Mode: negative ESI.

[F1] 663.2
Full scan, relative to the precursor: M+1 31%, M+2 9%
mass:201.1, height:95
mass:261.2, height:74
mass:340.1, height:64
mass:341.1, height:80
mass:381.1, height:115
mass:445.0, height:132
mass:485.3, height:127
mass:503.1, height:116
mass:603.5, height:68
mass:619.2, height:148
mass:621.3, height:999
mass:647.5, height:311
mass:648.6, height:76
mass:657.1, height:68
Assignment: Ion formula C28H39O18-; adduct and structure open. This scan alone may not settle the call. Retention 2072 s. CE 35.

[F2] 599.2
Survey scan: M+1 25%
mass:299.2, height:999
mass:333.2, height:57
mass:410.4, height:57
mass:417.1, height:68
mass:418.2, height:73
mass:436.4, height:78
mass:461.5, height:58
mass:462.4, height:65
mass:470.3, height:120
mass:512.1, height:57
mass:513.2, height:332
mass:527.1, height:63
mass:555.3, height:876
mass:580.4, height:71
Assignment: Ion formula probably C26H31O16-. This scan alone may not settle the call. Retention 2072 s. CE 35.

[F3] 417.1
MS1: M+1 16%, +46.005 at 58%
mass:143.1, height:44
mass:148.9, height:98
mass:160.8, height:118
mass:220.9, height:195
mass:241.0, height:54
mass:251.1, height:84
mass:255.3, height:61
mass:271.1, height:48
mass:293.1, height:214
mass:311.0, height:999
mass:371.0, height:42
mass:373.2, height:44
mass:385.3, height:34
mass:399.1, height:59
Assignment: Ion formula C18H25O11-; adduct and structure open. This scan alone may not settle the call. Retention 2073 s. CE 35.

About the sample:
Listed for the study as a whole: Petroselinum crispum, blank sample
MS platform: LTQ-FT (Thermo Fisher Scientific)
This injection: cultivar: Paramount; tissue: root; organism: Petroselinum crispum; treatment: cultivation shelf grown
Title: LC-MS analysis of parsley
Repository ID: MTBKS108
